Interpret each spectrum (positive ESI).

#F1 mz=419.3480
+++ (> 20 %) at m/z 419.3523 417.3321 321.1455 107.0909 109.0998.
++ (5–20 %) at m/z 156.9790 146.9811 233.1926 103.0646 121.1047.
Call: Unknown. Retention time: 9.7 min.

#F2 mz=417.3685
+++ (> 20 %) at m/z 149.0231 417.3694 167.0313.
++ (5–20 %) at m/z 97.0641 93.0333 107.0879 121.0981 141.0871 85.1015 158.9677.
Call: Low-mass fragments fit 85.1015 C6H13+. Retention time: 10.4 min.

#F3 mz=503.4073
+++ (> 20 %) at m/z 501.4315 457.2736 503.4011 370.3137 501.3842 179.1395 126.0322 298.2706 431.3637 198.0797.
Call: No confident match or formula. Retention time: 10.6 min.

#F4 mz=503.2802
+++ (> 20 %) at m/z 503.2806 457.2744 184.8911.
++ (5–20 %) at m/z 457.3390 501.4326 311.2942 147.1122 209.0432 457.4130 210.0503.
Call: Precursor loses CH2O2 to 457.2744. Low-mass fragments fit 147.1122 C6H15N2O2+. Retention time: 11.6 min.

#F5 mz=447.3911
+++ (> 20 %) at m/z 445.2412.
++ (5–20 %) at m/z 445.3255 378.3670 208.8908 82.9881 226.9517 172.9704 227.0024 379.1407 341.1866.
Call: Unknown. Retention time: 11.9 min.

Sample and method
Organism: Mus musculus
Acquired on: maXis
This injection: a blank or control run
Material: duodenum tissue
Extract: methanol-water (7:3)
Method: C18 reverse phase, ESI positive, maXis impact HD
Dataset: GF vs. SPF Mouse Duodenum
Keywords: duodenum, bile acid, mice
